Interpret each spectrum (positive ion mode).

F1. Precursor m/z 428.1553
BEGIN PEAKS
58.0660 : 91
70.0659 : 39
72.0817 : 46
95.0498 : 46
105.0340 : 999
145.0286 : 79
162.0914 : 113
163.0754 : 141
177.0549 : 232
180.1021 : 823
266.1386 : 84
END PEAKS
Best ion formula, uncertain: C19H26NO10+. Confidence 0.78. CE 27.5.
Assigned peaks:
58.0660 C3H8N+
72.0817 C4H10N+
95.0498 C6H7O+
105.0340 C7H5O+
145.0286 C9H5O2+
162.0914 C10H12NO+
163.0754 C10H11O2+
177.0549 C10H9O3+
180.1021 C10H14NO2+
266.1386 C14H20NO4+

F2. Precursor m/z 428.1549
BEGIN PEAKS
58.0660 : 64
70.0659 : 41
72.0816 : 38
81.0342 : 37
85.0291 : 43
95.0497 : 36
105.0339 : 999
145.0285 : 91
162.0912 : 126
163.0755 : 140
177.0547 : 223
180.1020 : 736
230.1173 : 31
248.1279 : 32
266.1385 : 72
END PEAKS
Best ion formula, uncertain: C19H26NO10+. Confidence 0.78. CE 27.5.
Assigned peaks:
58.0660 C3H8N+
70.0659 C4H8N+
85.0291 C4H5O2+
105.0339 C7H5O+
145.0285 C9H5O2+
162.0912 C10H12NO+
163.0755 C10H11O2+
177.0547 C10H9O3+
180.1020 C10H14NO2+
266.1385 C14H20NO4+

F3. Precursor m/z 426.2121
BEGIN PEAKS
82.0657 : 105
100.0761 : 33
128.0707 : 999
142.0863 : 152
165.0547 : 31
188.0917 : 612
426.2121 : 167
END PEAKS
Best ion formula, uncertain: C21H32NO8+. Confidence 0.51. CE 27.5.
Assigned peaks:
82.0657 C5H8N+
128.0707 C6H10NO2+
142.0863 C7H12NO2+
188.0917 C8H14NO4+
426.2121 C21H32NO8+ (precursor)

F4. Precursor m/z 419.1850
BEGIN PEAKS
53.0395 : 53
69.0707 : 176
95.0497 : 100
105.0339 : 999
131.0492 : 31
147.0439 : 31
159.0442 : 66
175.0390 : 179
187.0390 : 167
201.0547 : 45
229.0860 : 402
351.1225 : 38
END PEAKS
Best ion formula, uncertain: C26H27O5+. Confidence 0.82. CE 27.5.
Assigned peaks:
53.0395 C4H5+
69.0707 C5H9+
95.0497 C6H7O+
105.0339 C7H5O+
159.0442 C10H7O2+
175.0390 C10H7O3+
187.0390 C11H7O3+
201.0547 C12H9O3+
229.0860 C14H13O3+

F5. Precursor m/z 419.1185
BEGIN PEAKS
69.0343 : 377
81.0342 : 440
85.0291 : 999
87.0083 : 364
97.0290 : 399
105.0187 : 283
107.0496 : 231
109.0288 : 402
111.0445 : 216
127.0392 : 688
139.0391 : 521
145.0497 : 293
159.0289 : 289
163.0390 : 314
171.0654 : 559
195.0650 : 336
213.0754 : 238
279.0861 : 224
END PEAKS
Small ions: 171.0654 C8H11O4+, 159.0289 C6H7O5+, 145.0497 C6H9O4+, 139.0391 C7H7O3+, 127.0392 C6H7O3+, 111.0445 C6H7O2+, 109.0288 C6H5O2+, 107.0496 C7H7O+, 105.0187 C3H5O4+, 97.0290 C5H5O2+. Formula: undetermined. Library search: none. CE 27.5.

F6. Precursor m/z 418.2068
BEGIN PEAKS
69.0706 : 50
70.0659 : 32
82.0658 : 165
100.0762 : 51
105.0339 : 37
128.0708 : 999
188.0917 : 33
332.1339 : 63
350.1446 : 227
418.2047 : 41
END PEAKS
Best ion formula, uncertain: C19H32NO9+. Confidence 0.76. CE 27.5.
Assigned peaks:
69.0706 C5H9+
82.0658 C5H8N+
100.0762 C5H10NO+
128.0708 C6H10NO2+
332.1339 C14H22NO8+
350.1446 C14H24NO9+
418.2047 C19H32NO9+ (precursor)

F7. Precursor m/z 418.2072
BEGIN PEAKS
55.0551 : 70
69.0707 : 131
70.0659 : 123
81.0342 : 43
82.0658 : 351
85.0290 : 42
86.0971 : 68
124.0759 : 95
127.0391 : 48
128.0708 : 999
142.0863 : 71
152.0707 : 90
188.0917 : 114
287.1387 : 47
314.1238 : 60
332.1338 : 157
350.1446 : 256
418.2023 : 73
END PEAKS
Best ion formula, uncertain: C19H32NO9+. Confidence 0.76. CE 27.5.
Assigned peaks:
55.0551 C4H7+
69.0707 C5H9+
70.0659 C4H8N+
81.0342 C5H5O+
82.0658 C5H8N+
85.0290 C4H5O2+
86.0971 C5H12N+
124.0759 C7H10NO+
127.0391 C6H7O3+
128.0708 C6H10NO2+
142.0863 C7H12NO2+
152.0707 C8H10NO2+
188.0917 C8H14NO4+
314.1238 C14H20NO7+
332.1338 C14H22NO8+
350.1446 C14H24NO9+

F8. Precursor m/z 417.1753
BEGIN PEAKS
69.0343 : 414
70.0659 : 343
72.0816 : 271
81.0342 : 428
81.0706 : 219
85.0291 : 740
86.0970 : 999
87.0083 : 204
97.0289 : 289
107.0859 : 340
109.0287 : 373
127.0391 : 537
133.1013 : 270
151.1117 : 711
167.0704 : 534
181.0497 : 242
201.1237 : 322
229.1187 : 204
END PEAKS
Small ions: 151.1117 C10H15O+, 133.1013 C10H13+, 127.0391 C6H7O3+, 109.0287 C6H5O2+, 107.0859 C8H11+, 97.0289 C5H5O2+. Formula: undetermined. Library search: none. CE 27.5.

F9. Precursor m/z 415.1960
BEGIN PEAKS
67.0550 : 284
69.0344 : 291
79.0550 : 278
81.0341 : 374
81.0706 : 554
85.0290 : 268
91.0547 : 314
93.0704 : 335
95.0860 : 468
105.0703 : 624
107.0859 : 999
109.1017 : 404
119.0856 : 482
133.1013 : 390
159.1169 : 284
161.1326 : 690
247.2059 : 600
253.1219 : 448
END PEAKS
Ion C20H31O9+, likely [M+H]+ of C20H30O9; structure open. Confidence 0.79. CE 27.5.
Assigned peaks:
67.0550 C5H7+
69.0344 C4H5O+
79.0550 C6H7+
81.0341 C5H5O+
81.0706 C6H9+
85.0290 C4H5O2+
91.0547 C7H7+
93.0704 C7H9+
95.0860 C7H11+
105.0703 C8H9+
107.0859 C8H11+
109.1017 C8H13+
119.0856 C9H11+
133.1013 C10H13+
159.1169 C12H15+
161.1326 C12H17+
247.2059 C17H27O+
253.1219 C17H17O2+

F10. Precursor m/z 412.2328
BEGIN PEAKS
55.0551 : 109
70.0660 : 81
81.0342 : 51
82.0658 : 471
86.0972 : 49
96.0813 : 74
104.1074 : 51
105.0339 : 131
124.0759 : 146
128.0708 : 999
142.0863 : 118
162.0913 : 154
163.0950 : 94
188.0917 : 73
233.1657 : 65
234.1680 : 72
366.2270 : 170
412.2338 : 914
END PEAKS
Best ion formula, uncertain: C21H34NO7+. Confidence 0.67. CE 27.5.
Assigned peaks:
55.0551 C4H7+
70.0660 C4H8N+
81.0342 C5H5O+
82.0658 C5H8N+
86.0972 C5H12N+
96.0813 C6H10N+
104.1074 C5H14NO+
105.0339 C7H5O+
124.0759 C7H10NO+
128.0708 C6H10NO2+
142.0863 C7H12NO2+
162.0913 C10H12NO+
188.0917 C8H14NO4+
366.2270 C20H32NO5+
412.2338 C21H34NO7+ (precursor)

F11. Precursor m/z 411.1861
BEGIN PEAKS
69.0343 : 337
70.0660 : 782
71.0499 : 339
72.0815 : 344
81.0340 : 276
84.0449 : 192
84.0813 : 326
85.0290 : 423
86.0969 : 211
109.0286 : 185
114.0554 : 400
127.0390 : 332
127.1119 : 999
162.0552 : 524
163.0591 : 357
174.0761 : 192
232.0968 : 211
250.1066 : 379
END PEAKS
Small ions: 174.0761 C7H12NO4+, 127.1119 C8H15O+, 127.0390 C6H7O3+, 114.0554 C5H8NO2+, 109.0286 C6H5O2+, 86.0969 C5H12N+, 84.0813 C5H10N+, 84.0449 C4H6NO+, 81.0340 C5H5O+. Often a marker: 86.0969 (leucine or isoleucine immonium), 84.0813 (lysine or pipecolate immonium), 84.0449 (glutamate or glutamine fragment); isomers are possible. Formula: undetermined. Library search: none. CE 27.5.

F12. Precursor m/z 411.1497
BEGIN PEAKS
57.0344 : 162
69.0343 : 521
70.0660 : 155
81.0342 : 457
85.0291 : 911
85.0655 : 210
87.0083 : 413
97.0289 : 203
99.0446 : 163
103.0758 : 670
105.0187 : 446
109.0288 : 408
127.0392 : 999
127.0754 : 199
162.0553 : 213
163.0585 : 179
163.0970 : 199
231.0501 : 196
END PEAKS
Small ions: 163.0970 C7H15O4+, 127.0754 C7H11O2+, 127.0392 C6H7O3+, 109.0288 C6H5O2+, 105.0187 C3H5O4+, 103.0758 C5H11O2+, 99.0446 C5H7O2+, 97.0289 C5H5O2+. Formula: undetermined. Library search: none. CE 27.5.

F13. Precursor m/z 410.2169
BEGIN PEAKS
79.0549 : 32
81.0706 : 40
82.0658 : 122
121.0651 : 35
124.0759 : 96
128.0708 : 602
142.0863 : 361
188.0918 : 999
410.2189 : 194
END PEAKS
Ranked ion formulas (unconfirmed): C21H32NO7+ 0.75. Assuming C21H32NO7+: fragments: 188.0918 C8H14NO4+, 81.0706 C6H9+. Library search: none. CE 27.5.

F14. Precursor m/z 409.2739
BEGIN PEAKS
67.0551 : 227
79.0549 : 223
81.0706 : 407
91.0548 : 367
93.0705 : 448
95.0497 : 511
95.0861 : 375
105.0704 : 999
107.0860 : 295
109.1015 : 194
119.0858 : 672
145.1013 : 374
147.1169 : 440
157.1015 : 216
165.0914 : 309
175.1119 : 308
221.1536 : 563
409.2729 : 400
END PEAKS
Ion C27H37O3+, likely [M+H]+ of C27H36O3; structure open. Confidence 0.80. CE 27.5.
Assigned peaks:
67.0551 C5H7+
79.0549 C6H7+
81.0706 C6H9+
91.0548 C7H7+
93.0705 C7H9+
95.0497 C6H7O+
95.0861 C7H11+
105.0704 C8H9+
107.0860 C8H11+
109.1015 C8H13+
119.0858 C9H11+
145.1013 C11H13+
147.1169 C11H15+
157.1015 C12H13+
165.0914 C10H13O2+
175.1119 C12H15O+
221.1536 C14H21O2+
409.2729 C27H37O3+ (precursor)
Structure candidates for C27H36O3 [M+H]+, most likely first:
Apo-10'-violaxanthal, CC(C=CC=O)=CC=CC=C(C)C=CC=C(C)C=CC12OC1(C)CC(O)CC2(C)C: 0.23
CC(C=CC=O)=CC=CC=C(C)C=CC=C(C)C1C=C2C(C)(C)CC(O)CC2(C)O1 (in silico): 0.05
CC(=O)CCCC(C)(C)C(=O)C=CC(C)=CC=CC(C)=CC=CC=C(C)C=CC=O: 0.03
not listed: 0.69

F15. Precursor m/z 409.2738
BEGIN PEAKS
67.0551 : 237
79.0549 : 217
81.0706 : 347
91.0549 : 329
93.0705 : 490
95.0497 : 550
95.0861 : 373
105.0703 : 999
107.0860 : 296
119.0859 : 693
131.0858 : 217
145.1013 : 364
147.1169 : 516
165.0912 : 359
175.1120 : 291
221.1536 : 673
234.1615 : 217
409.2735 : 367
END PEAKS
Ion C27H37O3+, likely [M+H]+ of C27H36O3; structure open. Confidence 0.81. CE 27.5.
Assigned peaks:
67.0551 C5H7+
79.0549 C6H7+
81.0706 C6H9+
91.0549 C7H7+
93.0705 C7H9+
95.0497 C6H7O+
95.0861 C7H11+
105.0703 C8H9+
107.0860 C8H11+
119.0859 C9H11+
131.0858 C10H11+
145.1013 C11H13+
147.1169 C11H15+
165.0912 C10H13O2+
175.1120 C12H15O+
221.1536 C14H21O2+
234.1615 C15H22O2+•
409.2735 C27H37O3+ (precursor)
Structure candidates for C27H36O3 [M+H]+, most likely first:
Apo-10'-violaxanthal, CC(C=CC=O)=CC=CC=C(C)C=CC=C(C)C=CC12OC1(C)CC(O)CC2(C)C: 0.23
CC(C=CC=O)=CC=CC=C(C)C=CC=C(C)C1C=C2C(C)(C)CC(O)CC2(C)O1 (in silico): 0.05
CC(=O)CCCC(C)(C)C(=O)C=CC(C)=CC=CC(C)=CC=CC=C(C)C=CC=O: 0.03
not listed: 0.69

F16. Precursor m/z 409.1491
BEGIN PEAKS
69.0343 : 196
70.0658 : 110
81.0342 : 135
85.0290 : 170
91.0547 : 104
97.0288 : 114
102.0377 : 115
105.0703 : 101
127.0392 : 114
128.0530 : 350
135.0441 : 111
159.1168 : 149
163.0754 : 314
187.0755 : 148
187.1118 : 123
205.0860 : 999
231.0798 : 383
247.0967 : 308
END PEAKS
Losses from the precursor: C6H10O5 to 247.0967. Small ions: 159.1168 C12H15+, 127.0392 C6H7O3+, 105.0703 C8H9+, 97.0288 C5H5O2+, 91.0547 C7H7+, 85.0290 C4H5O2+. Formula: undetermined. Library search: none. CE 27.5.

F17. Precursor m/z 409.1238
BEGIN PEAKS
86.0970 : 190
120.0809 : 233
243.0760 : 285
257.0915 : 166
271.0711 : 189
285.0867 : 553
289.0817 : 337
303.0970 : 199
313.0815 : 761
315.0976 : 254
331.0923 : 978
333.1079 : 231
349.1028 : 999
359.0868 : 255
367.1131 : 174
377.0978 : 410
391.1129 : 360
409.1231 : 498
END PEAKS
Losses from the precursor: H2O to 391.1129, CH4O to 377.0978, C2H2O to 367.1131, C2H4O2 to 349.1028. Ranked ion formulas (unconfirmed): C18H21N2O9+ 0.87. The first would be C18H20N2O9 as [M+H]+. Assuming C18H21N2O9+: peaks explained: 377.0978 C17H17N2O8+, 367.1131 C16H19N2O8+, 359.0868 C17H15N2O7+, 349.1028 C16H17N2O7+, 333.1079 C16H17N2O6+, 331.0923 C16H15N2O6+, 315.0976 C16H15N2O5+, 313.0815 C16H13N2O5+, 303.0970 C15H15N2O5+, 289.0817 C14H13N2O5+, 285.0867 C15H13N2O4+, 271.0711 C14H11N2O4+, 257.0915 C14H13N2O3+, 243.0760 C13H11N2O3+, 120.0809 C8H10N+, 86.0970 C5H12N+. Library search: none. CE 27.5.

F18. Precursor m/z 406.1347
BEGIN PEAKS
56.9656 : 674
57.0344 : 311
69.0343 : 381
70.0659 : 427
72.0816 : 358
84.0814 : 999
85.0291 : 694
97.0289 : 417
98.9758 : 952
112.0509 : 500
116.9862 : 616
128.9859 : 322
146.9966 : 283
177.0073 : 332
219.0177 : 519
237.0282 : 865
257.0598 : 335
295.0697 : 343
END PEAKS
Small ions: 112.0509 C4H6N3O+, 97.0289 C5H5O2+. Formula: undetermined. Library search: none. CE 27.5.

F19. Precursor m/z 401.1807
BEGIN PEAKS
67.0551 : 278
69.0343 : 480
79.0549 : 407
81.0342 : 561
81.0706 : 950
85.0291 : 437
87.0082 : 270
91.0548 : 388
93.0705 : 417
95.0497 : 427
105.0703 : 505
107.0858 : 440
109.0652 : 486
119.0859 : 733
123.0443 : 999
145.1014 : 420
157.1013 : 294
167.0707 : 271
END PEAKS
Small ions: 167.0707 C9H11O3+, 157.1013 C12H13+, 145.1014 C11H13+, 123.0443 C7H7O2+, 119.0859 C9H11+, 109.0652 C7H9O+, 107.0858 C8H11+, 105.0703 C8H9+, 95.0497 C6H7O+, 91.0548 C7H7+, 87.0082 C3H3O3+. Often a marker: 91.0548 (benzyl or tropylium); isomers are possible. Formula: undetermined. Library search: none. CE 27.5.

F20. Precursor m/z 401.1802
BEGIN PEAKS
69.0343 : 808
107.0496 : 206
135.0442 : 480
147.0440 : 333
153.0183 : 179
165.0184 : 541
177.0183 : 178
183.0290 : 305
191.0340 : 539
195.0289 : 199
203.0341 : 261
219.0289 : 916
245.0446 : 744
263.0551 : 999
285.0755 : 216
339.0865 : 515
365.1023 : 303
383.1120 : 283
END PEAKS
Best ion formula, uncertain: C19H29O9+. Confidence 0.51. CE 27.5.
Assigned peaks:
69.0343 C4H5O+
107.0496 C7H7O+
135.0442 C8H7O2+
147.0440 C9H7O2+
153.0183 C7H5O4+
165.0184 C8H5O4+
177.0183 C9H5O4+
183.0290 C8H7O5+
191.0340 C10H7O4+
195.0289 C9H7O5+
203.0341 C11H7O4+
219.0289 C11H7O5+
285.0755 C16H13O5+

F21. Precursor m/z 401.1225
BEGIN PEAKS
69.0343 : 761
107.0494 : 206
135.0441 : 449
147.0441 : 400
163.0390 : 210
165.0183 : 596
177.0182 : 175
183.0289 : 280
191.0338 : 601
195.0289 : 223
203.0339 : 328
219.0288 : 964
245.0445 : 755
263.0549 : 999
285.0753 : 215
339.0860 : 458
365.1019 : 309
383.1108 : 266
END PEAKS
Ion C21H21O8+, likely [M+H]+ of C21H20O8; structure open. Confidence 0.78. CE 27.5.
Assigned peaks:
69.0343 C4H5O+
107.0494 C7H7O+
135.0441 C8H7O2+
147.0441 C9H7O2+
163.0390 C9H7O3+
165.0183 C8H5O4+
177.0182 C9H5O4+
183.0289 C8H7O5+
191.0338 C10H7O4+
195.0289 C9H7O5+
203.0339 C11H7O4+
219.0288 C11H7O5+
245.0445 C13H9O5+
263.0549 C13H11O6+
285.0753 C16H13O5+
339.0860 C19H15O6+
365.1019 C21H17O6+
Structure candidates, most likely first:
CC1OC(c2c(O)cc(O)c3c2OC(c2ccc(O)cc2)CC3=O)C(O)C(O)C1O as [M+H-H2O]+: 0.05
O=C1CC(c2ccc(O)cc2)Oc2c1c(O)cc1c2C2OC(CO)C(O)CC2O1 as [M+H]+: 0.04
O=C1CC(c2ccc(O)cc2)Oc2cc3c(c(O)c21)C1OC(CO)C(O)CC1O3 as [M+H]+: 0.03
CC1OC(c2c(O)cc3c(c2O)C(=O)CC(c2ccc(O)cc2)O3)C(O)C(O)C1O as [M+H-H2O]+: 0.03
not listed: 0.85

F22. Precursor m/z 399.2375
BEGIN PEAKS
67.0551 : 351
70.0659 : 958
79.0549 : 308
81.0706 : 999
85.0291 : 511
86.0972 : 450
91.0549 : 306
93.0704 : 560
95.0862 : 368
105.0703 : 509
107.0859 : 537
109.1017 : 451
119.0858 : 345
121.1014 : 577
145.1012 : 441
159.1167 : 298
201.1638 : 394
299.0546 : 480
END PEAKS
Small ions: 159.1167 C12H15+, 145.1012 C11H13+, 121.1014 C9H13+, 119.0858 C9H11+, 109.1017 C8H13+, 107.0859 C8H11+, 105.0703 C8H9+, 93.0704 C7H9+. Formula: undetermined. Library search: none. CE 27.5.

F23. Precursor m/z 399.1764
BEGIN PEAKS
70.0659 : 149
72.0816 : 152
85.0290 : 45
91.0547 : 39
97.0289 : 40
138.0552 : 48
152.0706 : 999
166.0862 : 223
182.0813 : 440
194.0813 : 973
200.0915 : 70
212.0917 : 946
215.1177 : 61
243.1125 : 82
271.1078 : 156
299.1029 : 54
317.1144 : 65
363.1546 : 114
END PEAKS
Best ion formula, uncertain: C18H27N2O8+. Confidence 0.84. CE 27.5.
Assigned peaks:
70.0659 C4H8N+
72.0816 C4H10N+
85.0290 C4H5O2+
97.0289 C5H5O2+
138.0552 C7H8NO2+
152.0706 C8H10NO2+
166.0862 C9H12NO2+
182.0813 C9H12NO3+
194.0813 C10H12NO3+
200.0915 C9H14NO4+
212.0917 C10H14NO4+
215.1177 C13H15N2O+
271.1078 C15H15N2O3+
299.1029 C16H15N2O4+
317.1144 C16H17N2O5+
363.1546 C18H23N2O6+

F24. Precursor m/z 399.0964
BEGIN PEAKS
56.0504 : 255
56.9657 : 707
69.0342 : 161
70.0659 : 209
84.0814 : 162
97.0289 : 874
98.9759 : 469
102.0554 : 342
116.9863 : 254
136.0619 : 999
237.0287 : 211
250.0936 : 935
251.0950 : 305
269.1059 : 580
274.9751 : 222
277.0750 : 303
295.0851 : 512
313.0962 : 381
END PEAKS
Losses from the precursor: C3H2O3 to 313.0962. Small ions: 136.0619 C5H6N5+, 102.0554 C4H8NO2+, 97.0289 C5H5O2+. Often a marker: 136.0619 (protonated adenine); isomers are possible. Formula: undetermined. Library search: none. CE 27.5.

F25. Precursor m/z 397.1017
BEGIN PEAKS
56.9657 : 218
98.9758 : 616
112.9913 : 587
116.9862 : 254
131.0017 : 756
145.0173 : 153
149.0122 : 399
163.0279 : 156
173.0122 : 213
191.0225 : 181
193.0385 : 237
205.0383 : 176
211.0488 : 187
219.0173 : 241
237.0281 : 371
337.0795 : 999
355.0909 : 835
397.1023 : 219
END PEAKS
Reads as calcium adduct ion (CaC13H25O11+). Confidence 0.87. CE 27.5.

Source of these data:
Species named by the depositors: Citrus trifoliata
Acquired on: Q Exactive
Study: Reference metabolome of Citrus trifoliata, several tissues, redundant spectra removed
